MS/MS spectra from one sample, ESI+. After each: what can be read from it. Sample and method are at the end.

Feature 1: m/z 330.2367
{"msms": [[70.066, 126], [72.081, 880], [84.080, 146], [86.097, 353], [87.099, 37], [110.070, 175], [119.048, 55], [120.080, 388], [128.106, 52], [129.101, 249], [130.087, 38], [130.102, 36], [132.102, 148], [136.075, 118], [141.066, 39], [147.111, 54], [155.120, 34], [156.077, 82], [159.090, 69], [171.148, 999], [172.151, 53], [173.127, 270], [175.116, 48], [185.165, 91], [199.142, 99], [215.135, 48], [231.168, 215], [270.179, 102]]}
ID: Ion C16H32N3O4+, likely [M+H]+ of C16H31N3O4; structure open. A better scan would help confirm this. Estimated probability 0.92. RT 234 s.
Annotated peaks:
270.179 = C13H24N3O3+ (loss of C3H8O)
231.168 = C11H23N2O3+ (loss of C5H9NO)
199.142 = C10H19N2O2+ (loss of C6H13NO2)
185.165 = C10H21N2O+ (loss of C6H11NO3)
173.127 = C8H17N2O2+ (loss of C8H15NO2)
171.148 = C9H19N2O+ (loss of C7H13NO3)
136.075 = C8H10NO+ (loss of C8H22N2O3)
132.102 = C6H14NO2+ (loss of C10H18N2O2)
128.106 = C7H14NO+
119.048 = C8H7O+
110.070 = C5H8N3+
86.097 = C5H12N+
84.080 = C5H10N+
72.081 = C4H10N+
70.066 = C4H8N+

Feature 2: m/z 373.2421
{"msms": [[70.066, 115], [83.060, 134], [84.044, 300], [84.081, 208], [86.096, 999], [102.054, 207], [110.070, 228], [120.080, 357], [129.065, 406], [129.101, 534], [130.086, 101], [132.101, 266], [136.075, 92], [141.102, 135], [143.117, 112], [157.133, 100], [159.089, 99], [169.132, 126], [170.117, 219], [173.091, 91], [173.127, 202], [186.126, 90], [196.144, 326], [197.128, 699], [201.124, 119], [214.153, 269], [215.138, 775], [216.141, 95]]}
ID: Ion C17H33N4O5+, likely [M+H]+ of C17H32N4O5; structure open. A better scan would help confirm this. Estimated probability 0.91. RT 234 s.
Annotated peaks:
215.138 = C10H19N2O3+ (loss of C7H14N2O2)
214.153 = C10H20N3O2+ (loss of C7H13NO3)
201.124 = C9H17N2O3+ (loss of C8H16N2O2)
197.128 = C10H17N2O2+ (loss of C7H16N2O3)
196.144 = C10H18N3O+ (loss of C7H15NO4)
186.126 = C13H16N+ (loss of C4H17N3O5)
173.127 = C8H17N2O2+
173.091 = C7H13N2O3+
170.117 = C9H16NO2+
157.133 = C8H17N2O+
143.117 = C7H15N2O+
141.102 = C7H13N2O+
136.075 = C8H10NO+
132.101 = C6H14NO2+
130.086 = C6H12NO2+
129.065 = C5H9N2O2+
110.070 = C5H8N3+
102.054 = C4H8NO2+
86.096 = C5H12N+
84.081 = C5H10N+
84.044 = C4H6NO+
83.060 = C4H7N2+

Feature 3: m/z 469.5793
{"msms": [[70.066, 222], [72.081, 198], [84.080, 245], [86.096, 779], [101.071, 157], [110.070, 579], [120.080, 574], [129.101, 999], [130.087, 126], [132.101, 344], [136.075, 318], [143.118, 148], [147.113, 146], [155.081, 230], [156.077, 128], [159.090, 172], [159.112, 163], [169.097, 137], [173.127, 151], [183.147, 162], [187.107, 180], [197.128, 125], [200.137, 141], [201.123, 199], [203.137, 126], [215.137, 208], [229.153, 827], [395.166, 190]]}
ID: By mass alone: 159.090 C10H11N2+, 143.118 C7H15N2O+, 130.087 C6H12NO2+, 110.070 C5H8N3+, 101.071 C4H9N2O+, 86.096 C5H12N+, 84.080 C5H10N+, 72.081 C4H10N+, 70.066 C4H8N+. No confident formula. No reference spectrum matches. RT 240 s.

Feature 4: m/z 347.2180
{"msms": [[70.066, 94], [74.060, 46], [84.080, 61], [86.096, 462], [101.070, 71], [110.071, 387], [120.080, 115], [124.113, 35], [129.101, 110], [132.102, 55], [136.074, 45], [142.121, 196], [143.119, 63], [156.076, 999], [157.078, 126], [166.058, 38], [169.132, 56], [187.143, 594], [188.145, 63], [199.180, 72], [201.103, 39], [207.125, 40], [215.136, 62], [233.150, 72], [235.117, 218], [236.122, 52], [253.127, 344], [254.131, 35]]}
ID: By mass alone: 132.102 C6H14NO2+, 101.070 C4H9N2O+, 86.096 C5H12N+, 84.080 C5H10N+, 70.066 C4H8N+. No confident formula. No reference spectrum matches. RT 242 s.

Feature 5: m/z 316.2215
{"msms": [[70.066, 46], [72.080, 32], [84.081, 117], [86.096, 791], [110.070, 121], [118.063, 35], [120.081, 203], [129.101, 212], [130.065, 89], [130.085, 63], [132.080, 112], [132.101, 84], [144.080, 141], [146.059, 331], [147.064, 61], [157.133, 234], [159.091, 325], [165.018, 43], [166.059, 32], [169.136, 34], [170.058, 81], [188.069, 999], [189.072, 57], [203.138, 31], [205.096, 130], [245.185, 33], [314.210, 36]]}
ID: Ion C15H30N3O4+, likely [M+H]+ of C15H29N3O4; structure open. Estimated probability 0.94. RT 244 s.
Ranked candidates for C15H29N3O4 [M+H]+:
0.13 Leu-Ala-Leu, CC(C)CC(N)C(=O)NC(C)C(=O)NC(CC(C)C)C(=O)O
0.04 Leu-Ala-Ile, CCC(C)C(NC(=O)C(C)NC(=O)C(N)CC(C)C)C(=O)O
0.04 Ile-Ala-Leu, CCC(C)C(N)C(=O)NC(C)C(=O)NC(CC(C)C)C(=O)O
0.03 Ile-Ala-Ile, CCC(C)C(N)C(=O)NC(C)C(=O)NC(C(=O)O)C(C)CC
0.76 not listed
Annotated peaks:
170.058 = C11H8NO+ (loss of C4H22N2O3)
165.018 = C8H5O4+ (loss of C7H25N3)
159.091 = C10H11N2+ (loss of C5H19NO4)
157.133 = C8H17N2O+ (loss of C7H13NO3)
146.059 = C9H8NO+ (loss of C6H22N2O3)
144.080 = C10H10N+ (loss of C5H20N2O4)
132.101 = C6H14NO2+ (loss of C9H16N2O2)
132.080 = C9H10N+ (loss of C6H20N2O4)
130.065 = C9H8N+ (loss of C6H22N2O4)
86.096 = C5H12N+
84.081 = C5H10N+

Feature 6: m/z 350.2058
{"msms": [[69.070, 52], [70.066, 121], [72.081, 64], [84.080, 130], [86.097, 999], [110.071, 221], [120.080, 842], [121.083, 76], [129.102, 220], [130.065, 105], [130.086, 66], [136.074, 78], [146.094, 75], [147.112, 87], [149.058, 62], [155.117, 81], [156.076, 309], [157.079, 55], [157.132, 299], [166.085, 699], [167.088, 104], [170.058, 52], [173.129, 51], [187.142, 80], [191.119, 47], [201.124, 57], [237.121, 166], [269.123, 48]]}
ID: Ion C18H28N3O4+, likely [M+H]+ of C18H27N3O4; structure open. A better scan would help confirm this. Estimated probability 0.74. RT 245 s.
Annotated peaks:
237.121 = C12H17N2O3+ (loss of C6H11NO)
173.129 = C8H17N2O2+ (loss of C10H11NO2)
166.085 = C9H12NO2+ (loss of C9H16N2O2)
157.132 = C8H17N2O+ (loss of C10H11NO3)
156.076 = C6H10N3O2+ (loss of C12H18O2)
155.117 = C8H15N2O+ (loss of C10H13NO3)
147.112 = C6H15N2O2+
130.086 = C6H12NO2+
130.065 = C9H8N+
110.071 = C5H8N3+
86.097 = C5H12N+
84.080 = C5H10N+
72.081 = C4H10N+
69.070 = C5H9+

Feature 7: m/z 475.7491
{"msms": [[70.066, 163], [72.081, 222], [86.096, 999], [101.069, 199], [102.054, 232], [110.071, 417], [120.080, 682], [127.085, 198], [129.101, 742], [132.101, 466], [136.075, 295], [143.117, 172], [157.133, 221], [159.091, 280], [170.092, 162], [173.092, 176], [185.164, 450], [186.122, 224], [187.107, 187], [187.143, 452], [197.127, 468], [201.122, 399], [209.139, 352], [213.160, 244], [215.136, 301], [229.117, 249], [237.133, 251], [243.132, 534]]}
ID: By mass alone: 159.091 C10H11N2+, 157.133 C8H17N2O+, 136.075 C8H10NO+, 102.054 C4H8NO2+, 86.096 C5H12N+, 72.081 C4H10N+. No confident formula. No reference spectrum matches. RT 247 s.

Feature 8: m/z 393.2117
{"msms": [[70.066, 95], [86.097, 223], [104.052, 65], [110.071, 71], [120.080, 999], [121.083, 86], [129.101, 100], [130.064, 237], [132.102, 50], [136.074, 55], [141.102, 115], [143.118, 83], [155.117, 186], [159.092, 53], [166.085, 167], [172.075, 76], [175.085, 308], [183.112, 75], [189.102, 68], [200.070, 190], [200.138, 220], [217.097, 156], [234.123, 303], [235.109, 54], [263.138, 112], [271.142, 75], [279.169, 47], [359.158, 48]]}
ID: Ion C19H29N4O5+, likely [M+H]+ of C19H28N4O5; structure open. Likely class: Polypeptides. Estimated probability 0.98. RT 247 s.
Ranked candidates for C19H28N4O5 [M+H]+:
0.30 Asn-Phe-Leu, CC(C)CC(NC(=O)C(Cc1ccccc1)NC(=O)C(N)CC(N)=O)C(=O)O
0.09 Asn-Phe-Ile, CCC(C)C(NC(=O)C(Cc1ccccc1)NC(=O)C(N)CC(N)=O)C(=O)O
0.61 not listed
Annotated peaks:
279.169 = C15H23N2O3+ (loss of C4H6N2O2)
271.142 = C16H19N2O2+ (loss of C3H10N2O3)
263.138 = C14H19N2O3+ (loss of C5H10N2O2)
235.109 = C17H15O+ (loss of C2H14N4O4)
234.123 = C12H16N3O2+ (loss of C7H13NO3)
217.097 = C12H13N2O2+ (loss of C7H16N2O3)
200.138 = C9H18N3O2+ (loss of C10H11NO3)
200.070 = C12H10NO2+ (loss of C7H19N3O3)
189.102 = C11H13N2O+
183.112 = C9H15N2O2+
175.085 = C10H11N2O+
172.075 = C11H10NO+
166.085 = C9H12NO2+
159.092 = C10H11N2+
155.117 = C8H15N2O+
143.118 = C7H15N2O+
141.102 = C7H13N2O+
132.102 = C6H14NO2+
130.064 = C9H8N+
110.071 = C5H8N3+
86.097 = C5H12N+

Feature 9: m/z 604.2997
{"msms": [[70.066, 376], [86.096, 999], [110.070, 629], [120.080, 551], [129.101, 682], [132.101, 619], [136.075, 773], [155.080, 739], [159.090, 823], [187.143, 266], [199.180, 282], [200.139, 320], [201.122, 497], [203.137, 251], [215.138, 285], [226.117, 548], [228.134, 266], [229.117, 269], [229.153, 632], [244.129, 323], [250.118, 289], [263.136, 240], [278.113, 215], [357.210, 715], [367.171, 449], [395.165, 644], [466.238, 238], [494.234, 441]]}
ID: Best ion formula, uncertain: C29H42N5O9+. This spectrum alone may not be enough to confirm it. Estimated probability 0.63. RT 251 s.
Ranked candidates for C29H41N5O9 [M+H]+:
0.38 beta-casochemotide-1, CC(C)C(NC(=O)C1CCCN1C(=O)C(N)Cc1ccc(O)cc1)C(=O)NC(CCC(=O)O)C(=O)N1CCCC1C(=O)O
0.62 not listed
Annotated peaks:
494.234 = C25H36NO9+ (loss of C4H6N4)
466.238 = C22H34N4O7+•
367.171 = C14H27N2O9+
278.113 = C13H16N3O4+
250.118 = C12H16N3O3+
244.129 = C10H18N3O4+
229.153 = C11H21N2O3+
229.117 = C10H17N2O4+
228.134 = C10H18N3O3+
226.117 = C10H16N3O3+
215.138 = C10H19N2O3+
201.122 = C9H17N2O3+
200.139 = C9H18N3O2+
199.180 = C11H23N2O+
187.143 = C9H19N2O2+
159.090 = C10H11N2+
155.080 = C7H11N2O2+
136.075 = C8H10NO+
132.101 = C6H14NO2+
110.070 = C5H8N3+
86.096 = C5H12N+
70.066 = C4H8N+

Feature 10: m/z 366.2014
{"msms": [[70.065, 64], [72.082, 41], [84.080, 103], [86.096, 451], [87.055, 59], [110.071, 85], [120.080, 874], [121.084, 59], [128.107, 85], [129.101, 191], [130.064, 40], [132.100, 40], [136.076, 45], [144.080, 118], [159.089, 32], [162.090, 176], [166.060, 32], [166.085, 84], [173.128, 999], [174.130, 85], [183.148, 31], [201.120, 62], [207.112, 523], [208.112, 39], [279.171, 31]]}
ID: Tentatively Ser-Leu-Phe, CC(C)CC(NC(=O)C(N)CO)C(=O)NC(Cc1ccccc1)C(=O)O or a related isomer (C18H27N3O5, [M+H]+). Likely class: Polypeptides. Estimated probability 0.52. RT 251 s.
Ranked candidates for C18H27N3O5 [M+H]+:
0.25 Ser-Leu-Phe, CC(C)CC(NC(=O)C(N)CO)C(=O)NC(Cc1ccccc1)C(=O)O
0.07 Ser-Ile-Phe, CCC(C)C(NC(=O)C(N)CO)C(=O)NC(Cc1ccccc1)C(=O)O
0.68 not listed
Annotated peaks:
207.112 = C11H15N2O2+ (loss of C7H13NO3)
173.128 = C8H17N2O2+ (loss of C10H11NO3)
166.085 = C9H12NO2+
162.090 = C10H12NO+
144.080 = C10H10N+
130.064 = C9H8N+
128.107 = C7H14NO+
110.071 = C5H8N3+
87.055 = C3H7N2O+
86.096 = C5H12N+
84.080 = C5H10N+
70.065 = C4H8N+

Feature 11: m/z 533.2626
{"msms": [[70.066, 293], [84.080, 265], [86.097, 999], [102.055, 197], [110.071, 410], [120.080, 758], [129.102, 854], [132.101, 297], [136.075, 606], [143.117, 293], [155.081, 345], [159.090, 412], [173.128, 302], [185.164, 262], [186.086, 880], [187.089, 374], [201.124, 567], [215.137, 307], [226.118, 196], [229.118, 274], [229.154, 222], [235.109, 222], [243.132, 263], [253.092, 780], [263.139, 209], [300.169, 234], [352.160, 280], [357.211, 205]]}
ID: By mass alone: 159.090 C10H11N2+, 102.055 C4H8NO2+, 86.097 C5H12N+, 84.080 C5H10N+. No confident formula. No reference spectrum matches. RT 252 s.

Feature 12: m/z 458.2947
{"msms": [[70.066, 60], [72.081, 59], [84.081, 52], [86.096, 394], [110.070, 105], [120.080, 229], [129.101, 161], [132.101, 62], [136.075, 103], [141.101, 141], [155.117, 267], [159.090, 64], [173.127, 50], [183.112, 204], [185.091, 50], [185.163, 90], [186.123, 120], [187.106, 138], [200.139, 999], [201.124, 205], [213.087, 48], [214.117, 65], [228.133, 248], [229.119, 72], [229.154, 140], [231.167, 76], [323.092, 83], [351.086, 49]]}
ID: Ion C21H40N5O6+, likely [M+H]+ of C21H39N5O6; structure open. Estimated probability 0.86. RT 253 s.
Annotated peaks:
229.154 = C11H21N2O3+
228.133 = C10H18N3O3+
214.117 = C9H16N3O3+
213.087 = C9H13N2O4+
201.124 = C9H17N2O3+
200.139 = C9H18N3O2+
187.106 = C8H15N2O3+
186.123 = C8H16N3O2+
185.163 = C10H21N2O+
185.091 = C8H13N2O3+
183.112 = C9H15N2O2+
159.090 = C10H11N2+
155.117 = C8H15N2O+
141.101 = C7H13N2O+
136.075 = C8H10NO+
132.101 = C6H14NO2+
110.070 = C5H8N3+
86.096 = C5H12N+
84.081 = C5H10N+
72.081 = C4H10N+

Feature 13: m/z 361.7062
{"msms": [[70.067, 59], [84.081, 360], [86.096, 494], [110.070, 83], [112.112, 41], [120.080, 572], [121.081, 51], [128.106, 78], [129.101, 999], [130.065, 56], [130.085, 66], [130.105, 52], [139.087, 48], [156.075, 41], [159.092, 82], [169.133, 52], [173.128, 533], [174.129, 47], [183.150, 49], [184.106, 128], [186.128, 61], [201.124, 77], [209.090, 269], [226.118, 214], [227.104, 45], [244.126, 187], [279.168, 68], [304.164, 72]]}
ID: By mass alone: 130.065 C9H8N+, 110.070 C5H8N3+, 86.096 C5H12N+, 84.081 C5H10N+. No confident formula. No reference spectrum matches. RT 253 s.

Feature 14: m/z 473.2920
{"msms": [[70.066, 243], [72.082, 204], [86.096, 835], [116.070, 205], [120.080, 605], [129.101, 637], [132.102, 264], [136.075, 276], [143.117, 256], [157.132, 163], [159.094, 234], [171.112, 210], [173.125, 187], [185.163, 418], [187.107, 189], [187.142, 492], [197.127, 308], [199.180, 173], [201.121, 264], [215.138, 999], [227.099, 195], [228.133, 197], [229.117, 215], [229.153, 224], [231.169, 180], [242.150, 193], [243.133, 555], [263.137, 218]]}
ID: Ion C22H41N4O7+, likely [M+H]+ of C22H40N4O7; structure open. A better scan would help confirm this. Estimated probability 0.89. RT 256 s.
Annotated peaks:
243.133 = C11H19N2O4+
242.150 = C11H20N3O3+
231.169 = C11H23N2O3+
229.153 = C11H21N2O3+
229.117 = C10H17N2O4+
228.133 = C10H18N3O3+
215.138 = C10H19N2O3+
199.180 = C11H23N2O+
197.127 = C10H17N2O2+
187.107 = C8H15N2O3+
185.163 = C10H21N2O+
171.112 = C8H15N2O2+
157.132 = C8H17N2O+
143.117 = C7H15N2O+
136.075 = C8H10NO+
132.102 = C6H14NO2+
116.070 = C5H10NO2+
86.096 = C5H12N+
70.066 = C4H8N+

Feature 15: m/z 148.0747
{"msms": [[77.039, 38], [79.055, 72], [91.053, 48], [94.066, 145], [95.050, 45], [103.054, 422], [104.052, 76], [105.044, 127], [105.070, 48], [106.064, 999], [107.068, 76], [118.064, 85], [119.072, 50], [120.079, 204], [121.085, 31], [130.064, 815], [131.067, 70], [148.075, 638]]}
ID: [M+H]+ of C9H9NO, probably O=C1CCc2ccccc2N1. Likely class: Quinolines and derivatives. Estimated probability 0.82. RT 256 s.
Ranked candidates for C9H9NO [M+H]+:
0.82 O=C1CCc2ccccc2N1
0.18 not listed
Annotated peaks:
148.075 = C9H10NO+ precursor
130.064 = C9H8N+ (loss of H2O)
118.064 = C8H8N+ (loss of CH2O)
106.064 = C7H8N+ (loss of C2H2O)
105.070 = C8H9+ (loss of HNCO)
103.054 = C8H7+ (loss of CH3NO)
95.050 = C6H7O+ (loss of C3H3N)
94.066 = C6H8N+ (loss of C3H2O)
91.053 = C7H7+ benzyl/tropylium
79.055 = C6H7+ (loss of C3H3NO)

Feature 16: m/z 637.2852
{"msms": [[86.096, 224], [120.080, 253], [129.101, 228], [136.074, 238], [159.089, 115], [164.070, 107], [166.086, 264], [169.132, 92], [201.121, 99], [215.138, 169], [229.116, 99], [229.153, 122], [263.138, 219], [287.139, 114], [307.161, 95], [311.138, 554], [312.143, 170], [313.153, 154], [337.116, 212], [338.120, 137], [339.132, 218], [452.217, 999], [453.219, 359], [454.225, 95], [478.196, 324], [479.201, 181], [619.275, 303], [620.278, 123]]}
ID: Ion C33H41N4O9+, likely [M+H]+ of C33H40N4O9; structure open. Estimated probability 0.89. RT 257 s.
Ranked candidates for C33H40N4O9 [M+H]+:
0.06 CC1=C(CCC(=O)O)C(=Cc2[nH]c(CC3NC(=O)C(C(O)CO)=C3C)c(C)c2CCC(=O)O)N=C1C=C1NC(=O)C(C)=C1CCO (in silico)
0.04 Cc1c(C=O)[nH]c(Cc2[nH]c3c(c2C)C(=O)C(C(=O)O)C3c2[nH]c(CC3NC(=O)C(CO)C3C)c(C)c2CCC(=O)O)c1CCO (in silico)
0.90 not listed
Annotated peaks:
619.275 = C33H39N4O8+ (loss of H2O)
479.201 = C23H31N2O9+ (loss of C10H10N2)
478.196 = C26H28N3O6+ (loss of C7H13NO3)
452.217 = C25H30N3O5+ (loss of C8H11NO4)
339.132 = C19H19N2O4+
337.116 = C19H17N2O4+
313.153 = C18H21N2O3+
311.138 = C18H19N2O3+
287.139 = C16H19N2O3+
263.138 = C14H19N2O3+
229.153 = C11H21N2O3+
215.138 = C10H19N2O3+
169.132 = C9H17N2O+
166.086 = C9H12NO2+
164.070 = C9H10NO2+
136.074 = C8H10NO+
86.096 = C5H12N+

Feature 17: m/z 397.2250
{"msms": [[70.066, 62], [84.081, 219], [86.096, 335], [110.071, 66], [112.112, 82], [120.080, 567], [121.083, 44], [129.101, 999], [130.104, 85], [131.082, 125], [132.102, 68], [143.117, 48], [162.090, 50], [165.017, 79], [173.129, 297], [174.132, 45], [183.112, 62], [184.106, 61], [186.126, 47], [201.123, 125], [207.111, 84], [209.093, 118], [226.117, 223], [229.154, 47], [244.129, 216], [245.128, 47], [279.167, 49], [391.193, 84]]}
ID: By mass alone: 132.102 C6H14NO2+, 112.112 C7H14N+, 86.096 C5H12N+, 84.081 C5H10N+. Candidate ion formulas, none certain: C19H33N4O3S+ 0.09. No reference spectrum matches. RT 258 s.

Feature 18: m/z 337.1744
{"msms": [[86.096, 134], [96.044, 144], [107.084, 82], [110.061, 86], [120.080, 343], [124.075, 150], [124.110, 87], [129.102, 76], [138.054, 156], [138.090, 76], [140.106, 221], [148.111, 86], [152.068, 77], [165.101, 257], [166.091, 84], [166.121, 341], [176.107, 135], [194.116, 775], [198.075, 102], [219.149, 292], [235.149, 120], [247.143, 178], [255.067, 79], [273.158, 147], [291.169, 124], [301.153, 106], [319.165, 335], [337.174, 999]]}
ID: Best ion formula, uncertain: C17H25N2O5+. Estimated probability 0.66. RT 259 s.
Annotated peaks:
337.174 = C17H25N2O5+ precursor
319.165 = C17H23N2O4+ (loss of H2O)
301.153 = C17H21N2O3+ (loss of 2 H2O)
291.169 = C16H23N2O3+ (loss of CH2O2)
273.158 = C16H21N2O2+ (loss of CH2O2 + H2O)
247.143 = C14H19N2O2+ (loss of C3H6O3)
219.149 = C13H19N2O+ (loss of C4H6O4)
198.075 = C9H12NO4+ (loss of C8H13NO)
194.116 = C11H16NO2+ (loss of C6H9NO3)
176.107 = C11H14NO+ (loss of C6H11NO4)
165.101 = C9H13N2O+ (loss of C8H12O4)
148.111 = C10H14N+ (loss of C7H11NO5)
140.106 = C8H14NO+ (loss of C9H11NO4)
138.090 = C8H12NO+ (loss of C9H13NO4)
138.054 = C7H8NO2+ (loss of C10H17NO3)
124.075 = C7H10NO+
107.084 = C8H11+
96.044 = C5H6NO+
86.096 = C5H12N+

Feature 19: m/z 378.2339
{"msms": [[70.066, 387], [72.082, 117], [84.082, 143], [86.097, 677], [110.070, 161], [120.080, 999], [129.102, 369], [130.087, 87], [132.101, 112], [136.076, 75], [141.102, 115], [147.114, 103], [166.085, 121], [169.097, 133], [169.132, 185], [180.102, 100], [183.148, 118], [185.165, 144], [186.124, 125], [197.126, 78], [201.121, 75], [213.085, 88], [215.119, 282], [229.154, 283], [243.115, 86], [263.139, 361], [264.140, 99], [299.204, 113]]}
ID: By mass alone: 141.102 C7H13N2O+, 136.076 C8H10NO+, 86.097 C5H12N+, 70.066 C4H8N+. Candidate ion formulas, none certain: C15H32N5O6+ 0.10. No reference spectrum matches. RT 259 s.

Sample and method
Source: Rattus norvegicus
MS platform: impact
Sample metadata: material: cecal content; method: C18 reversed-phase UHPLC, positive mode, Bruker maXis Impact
Tags: GNPS, Metabolomics
